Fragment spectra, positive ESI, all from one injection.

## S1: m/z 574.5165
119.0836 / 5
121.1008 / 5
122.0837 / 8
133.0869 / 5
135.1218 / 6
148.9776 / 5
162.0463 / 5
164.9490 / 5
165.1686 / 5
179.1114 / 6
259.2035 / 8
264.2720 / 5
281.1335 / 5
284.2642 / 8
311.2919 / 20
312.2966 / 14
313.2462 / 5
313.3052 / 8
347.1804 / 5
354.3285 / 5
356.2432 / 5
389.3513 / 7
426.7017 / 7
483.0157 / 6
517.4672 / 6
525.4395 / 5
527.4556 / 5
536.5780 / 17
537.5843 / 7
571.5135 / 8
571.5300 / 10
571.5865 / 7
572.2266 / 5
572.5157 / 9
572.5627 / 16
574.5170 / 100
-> Best ion formula, uncertain: C35H69NNaO3+. This ion alone may not settle the call. Observed at 706 s.

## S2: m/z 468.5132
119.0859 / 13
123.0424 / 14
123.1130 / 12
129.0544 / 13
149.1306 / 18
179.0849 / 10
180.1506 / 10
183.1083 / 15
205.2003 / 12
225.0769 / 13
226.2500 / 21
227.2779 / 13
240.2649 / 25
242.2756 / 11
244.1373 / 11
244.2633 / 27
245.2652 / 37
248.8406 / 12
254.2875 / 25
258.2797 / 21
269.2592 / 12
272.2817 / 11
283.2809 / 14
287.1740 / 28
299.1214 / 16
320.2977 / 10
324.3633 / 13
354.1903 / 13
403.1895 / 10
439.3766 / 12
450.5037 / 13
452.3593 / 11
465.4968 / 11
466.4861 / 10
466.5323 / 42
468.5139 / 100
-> Best ion formula, uncertain: C31H66NO+. A better scan would help confirm this. Some main peaks are unassigned, so the spectrum may be mixed. Observed at 632 s.

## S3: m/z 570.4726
109.0658 / 20
110.0706 / 3
113.0617 / 3
123.1171 / 6 (C9H15+)
124.0860 / 9
125.0612 / 3
133.1027 / 4
135.0430 / 4 (C8H7O2+)
137.0577 / 7
151.1543 / 3
153.0518 / 10
181.0482 / 100 (C9H9O4+)
182.0495 / 12
195.2125 / 3
199.0593 / 26 (C9H11O5+)
200.0641 / 4
207.2208 / 3
254.2882 / 3
259.2862 / 4
265.1447 / 3
283.3103 / 3
284.3239 / 3
286.3017 / 3
309.2825 / 5
313.1682 / 3
336.3571 / 6
351.1617 / 3
419.1297 / 3
446.3407 / 3
463.3116 / 5
464.5482 / 5
474.3338 / 3
520.5803 / 3
521.5814 / 7
529.4350 / 6
567.4794 / 4
-> Best ion formula, uncertain: C33H64NO6+. A better scan would help confirm this. Observed at 640 s.

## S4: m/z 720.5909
97.0668 / 4
104.1092 / 3
112.0639 / 5
120.0466 / 4
123.1152 / 4
124.9971 / 4
125.0816 / 5
126.1041 / 5
142.0980 / 4
161.1291 / 4
164.0078 / 4
167.0929 / 3
182.0902 / 4
184.0730 / 100 (C5H15NO4P+)
184.1076 / 7
185.0767 / 13
186.0754 / 4
186.1253 / 4
208.1008 / 5
240.1962 / 5 (C14H26NO2+)
265.1357 / 4
291.1880 / 4
301.1981 / 5
339.2810 / 7
340.2923 / 4
343.6707 / 4
460.2491 / 3
479.5011 / 4
482.3522 / 4
510.5558 / 4
578.5656 / 4
659.5637 / 4
718.5243 / 4
718.5751 / 4
718.8080 / 12
720.5905 / 5 (C40H83NO7P+ (precursor))
-> A weak lead: PC O-32:0, C40H82NO7P, [M+H]+. Observed at 724 s.

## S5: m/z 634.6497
111.1143 / 5
125.1305 / 5
128.1077 / 5 (C7H14NO+)
135.1196 / 6
151.1010 / 4
157.1594 / 5
181.1552 / 6
198.1878 / 4
264.2682 / 10 (C18H34N+)
268.2991 / 100 (C18H38N+)
269.3002 / 22
270.3105 / 4
280.2677 / 5
286.3097 / 33 (C18H40NO+)
287.3127 / 10
310.2769 / 6
311.3062 / 5
337.2710 / 11
338.2691 / 7
339.2868 / 5
349.2171 / 5
349.3481 / 10
350.3548 / 4
366.3707 / 11 (C24H48NO+)
368.4237 / 4 (C25H54N+)
460.4325 / 5
573.4941 / 6
574.4882 / 4
589.5067 / 7
616.6412 / 33 (C42H82NO+ loss of H2O)
616.7590 / 4
617.6387 / 15
618.6396 / 5
631.3937 / 5
631.5218 / 13
632.5583 / 6
-> Best ion formula, uncertain: C42H84NO2+. Observed at 733 s.

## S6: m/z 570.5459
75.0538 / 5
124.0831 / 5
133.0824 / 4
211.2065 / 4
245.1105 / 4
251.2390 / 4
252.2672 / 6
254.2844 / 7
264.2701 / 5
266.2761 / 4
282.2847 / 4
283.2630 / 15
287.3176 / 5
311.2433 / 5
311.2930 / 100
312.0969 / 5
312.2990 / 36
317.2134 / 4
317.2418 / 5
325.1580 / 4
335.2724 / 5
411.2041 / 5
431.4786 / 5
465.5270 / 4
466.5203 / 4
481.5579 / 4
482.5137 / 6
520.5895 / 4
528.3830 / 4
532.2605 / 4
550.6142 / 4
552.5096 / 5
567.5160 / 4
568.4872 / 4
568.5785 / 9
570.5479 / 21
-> Candidate ion formulas, none certain: C35H72NO4+, score 0.42. Observed at 768 s.

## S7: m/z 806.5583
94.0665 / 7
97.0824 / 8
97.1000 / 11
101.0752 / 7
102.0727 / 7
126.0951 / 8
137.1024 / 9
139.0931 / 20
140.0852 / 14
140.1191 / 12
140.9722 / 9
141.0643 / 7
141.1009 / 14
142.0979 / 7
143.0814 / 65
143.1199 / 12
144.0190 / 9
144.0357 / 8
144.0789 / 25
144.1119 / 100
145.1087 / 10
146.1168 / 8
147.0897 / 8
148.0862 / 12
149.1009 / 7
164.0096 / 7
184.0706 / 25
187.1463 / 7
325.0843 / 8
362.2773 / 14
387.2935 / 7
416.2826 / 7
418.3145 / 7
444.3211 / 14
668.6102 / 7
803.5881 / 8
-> Small ions: 144.1119 C6H14N3O+, 97.1000 C7H13+. Observed at 685 s.

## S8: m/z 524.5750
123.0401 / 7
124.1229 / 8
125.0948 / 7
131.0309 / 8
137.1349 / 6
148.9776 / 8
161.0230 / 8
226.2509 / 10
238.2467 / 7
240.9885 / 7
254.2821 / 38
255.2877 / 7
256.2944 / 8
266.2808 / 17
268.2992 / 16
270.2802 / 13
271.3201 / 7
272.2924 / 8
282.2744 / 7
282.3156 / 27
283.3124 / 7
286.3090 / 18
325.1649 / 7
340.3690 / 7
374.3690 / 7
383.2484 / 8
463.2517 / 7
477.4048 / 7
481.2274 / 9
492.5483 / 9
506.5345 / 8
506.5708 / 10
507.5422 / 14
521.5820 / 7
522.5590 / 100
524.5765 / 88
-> Best ion formula, uncertain: C35H74NO+. Observed at 759 s.

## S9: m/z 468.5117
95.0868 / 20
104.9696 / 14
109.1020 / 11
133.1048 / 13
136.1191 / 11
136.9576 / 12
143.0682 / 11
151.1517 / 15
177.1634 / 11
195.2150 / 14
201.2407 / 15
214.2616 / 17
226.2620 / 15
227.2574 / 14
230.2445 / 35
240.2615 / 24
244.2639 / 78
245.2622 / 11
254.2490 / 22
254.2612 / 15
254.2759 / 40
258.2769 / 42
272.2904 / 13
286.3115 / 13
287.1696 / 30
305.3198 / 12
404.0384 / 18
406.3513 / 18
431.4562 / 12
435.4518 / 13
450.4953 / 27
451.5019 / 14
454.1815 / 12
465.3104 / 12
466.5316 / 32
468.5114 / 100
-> Best ion formula, uncertain: C31H66NO+. Some main peaks are unassigned, so the spectrum may be mixed. Observed at 639 s.

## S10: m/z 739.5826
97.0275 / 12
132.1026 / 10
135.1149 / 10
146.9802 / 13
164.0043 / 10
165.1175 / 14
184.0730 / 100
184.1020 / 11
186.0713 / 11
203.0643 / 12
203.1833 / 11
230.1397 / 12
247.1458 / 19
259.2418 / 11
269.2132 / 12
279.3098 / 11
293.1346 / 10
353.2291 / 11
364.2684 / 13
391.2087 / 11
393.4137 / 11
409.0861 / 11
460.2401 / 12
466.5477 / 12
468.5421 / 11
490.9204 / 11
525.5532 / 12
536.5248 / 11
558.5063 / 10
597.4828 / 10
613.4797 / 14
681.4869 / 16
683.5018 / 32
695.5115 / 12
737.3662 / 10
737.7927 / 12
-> Small ions: 132.1026 C6H14NO2+. Observed at 674 s.

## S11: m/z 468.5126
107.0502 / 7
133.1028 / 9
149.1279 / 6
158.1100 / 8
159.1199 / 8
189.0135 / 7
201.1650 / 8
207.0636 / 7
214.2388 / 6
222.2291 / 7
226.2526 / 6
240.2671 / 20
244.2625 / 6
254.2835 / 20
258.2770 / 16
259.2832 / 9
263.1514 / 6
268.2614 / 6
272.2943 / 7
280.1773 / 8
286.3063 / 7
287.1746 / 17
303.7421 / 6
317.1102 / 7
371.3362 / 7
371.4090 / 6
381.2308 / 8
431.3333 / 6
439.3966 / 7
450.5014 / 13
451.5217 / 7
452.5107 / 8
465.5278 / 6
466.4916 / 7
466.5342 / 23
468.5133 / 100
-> Best ion formula, uncertain: C31H66NO+. A better scan would help confirm this. Observed at 637 s.

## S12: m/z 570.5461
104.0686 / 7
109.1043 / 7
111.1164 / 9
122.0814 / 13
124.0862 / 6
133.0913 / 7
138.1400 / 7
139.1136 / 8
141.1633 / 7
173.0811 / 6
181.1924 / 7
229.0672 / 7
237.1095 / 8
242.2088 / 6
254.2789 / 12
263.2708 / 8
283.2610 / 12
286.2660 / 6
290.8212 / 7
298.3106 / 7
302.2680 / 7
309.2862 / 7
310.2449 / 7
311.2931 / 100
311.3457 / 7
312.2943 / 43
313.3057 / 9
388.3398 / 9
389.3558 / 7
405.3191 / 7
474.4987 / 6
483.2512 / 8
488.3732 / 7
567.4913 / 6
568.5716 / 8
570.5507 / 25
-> Small ions: 141.1633 C10H21+, 122.0814 C4H12NO3+, 111.1164 C8H15+. Observed at 693 s.

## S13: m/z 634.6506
105.0687 / 5 (C8H9+)
137.1304 / 5
139.1115 / 5 (C9H15O+)
177.0914 / 4
177.1640 / 6 (C13H21+)
193.1935 / 5 (C14H25+)
203.1863 / 4
212.2014 / 4
223.2085 / 4
240.2270 / 4
264.2669 / 5 (C18H34N+)
267.2567 / 4
268.2984 / 100 (C18H38N+)
269.3031 / 28
270.3048 / 8
273.1680 / 4
283.0701 / 5
286.3103 / 22 (C18H40NO+)
287.3114 / 11
339.2864 / 10
349.3561 / 5
350.3733 / 6
366.3737 / 8 (C24H48NO+)
380.3974 / 5
392.3947 / 4
434.2578 / 4
572.4948 / 7
573.4839 / 4
616.6399 / 23 (C42H82NO+ loss of H2O)
617.6497 / 9
629.9857 / 4
631.4864 / 6
631.6235 / 8
632.5002 / 7
632.6310 / 9
634.6469 / 7 (C42H84NO2+ (precursor))
-> Best ion formula, uncertain: C42H84NO2+. A better scan would help confirm this. Observed at 734 s.

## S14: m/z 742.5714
101.0671 / 4
124.9972 / 4
132.0982 / 4
146.9822 / 8
151.1426 / 4
164.0109 / 3
184.0730 / 100 (C5H15NO4P+)
184.1080 / 5 (C6H19NO3P+)
185.0736 / 10
186.0738 / 3
205.0579 / 4
207.0269 / 4
247.1446 / 5 (C12H24O3P+)
248.1506 / 6
249.1466 / 3
278.1552 / 3
320.2622 / 3
337.2798 / 5
338.2733 / 4
362.2721 / 5
363.2898 / 3
466.5279 / 9
467.5365 / 5
535.2275 / 3
537.5359 / 6 (C39H69+)
543.5192 / 3
603.5339 / 14 (C39H71O4+)
604.5452 / 6
605.5504 / 10 (C39H73O4+)
661.5361 / 4
681.4945 / 7
683.4965 / 22 (C39H72O7P+ loss of C3H9N)
684.5082 / 4
685.4519 / 3
740.5537 / 6
742.5712 / 10 (C42H81NO7P+ (precursor))
-> Likely formula C42H80NO7P ([M+H]+, ion C42H81NO7P+). Class: Glycerophospholipids. Observed at 670 s.

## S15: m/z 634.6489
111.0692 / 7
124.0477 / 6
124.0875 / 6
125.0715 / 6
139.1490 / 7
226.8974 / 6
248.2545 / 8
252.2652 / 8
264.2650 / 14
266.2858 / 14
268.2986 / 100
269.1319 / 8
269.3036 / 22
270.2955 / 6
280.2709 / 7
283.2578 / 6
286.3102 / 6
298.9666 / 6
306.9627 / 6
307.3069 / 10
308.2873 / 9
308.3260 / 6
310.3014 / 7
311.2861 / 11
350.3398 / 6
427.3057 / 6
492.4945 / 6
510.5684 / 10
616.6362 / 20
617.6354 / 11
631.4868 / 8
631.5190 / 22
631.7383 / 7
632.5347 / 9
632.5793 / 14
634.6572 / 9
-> Best ion formula, uncertain: C42H84NO2+. Observed at 740 s.

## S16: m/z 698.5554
153.0512 / 3
161.0529 / 2
163.0730 / 4
179.0706 / 4 (C10H11O3+)
180.0780 / 2
181.0483 / 18 (C9H9O4+)
182.0510 / 4
182.0843 / 2
191.0686 / 3
207.0639 / 8 (C11H11O4+)
209.0789 / 15 (C11H13O4+)
210.0831 / 3
218.9987 / 2
225.0816 / 3
235.0581 / 10 (C12H11O5+)
236.0609 / 3
253.0695 / 100 (C12H13O6+)
254.0721 / 18
255.0767 / 3
271.0822 / 5
281.1384 / 3
309.1330 / 22 (C16H21O6+)
310.1334 / 3
311.1367 / 2
311.2626 / 2
327.1407 / 9 (C16H23O7+)
328.1440 / 5
337.2779 / 4
339.2879 / 4
560.5021 / 17 (C36H66NO3+)
561.5040 / 6
-> Best ion formula, uncertain: C40H76NO8+. Observed at 673 s.

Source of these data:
Organism or sample type: Homo sapiens
Instrument: maXis
Sample: dose: pH 5; treatment: culture in medium at set pH; clinical group: cystic fibrosis; material: cystic fibrosis sputum
Study: WinCF pH Experiment Dec 2015
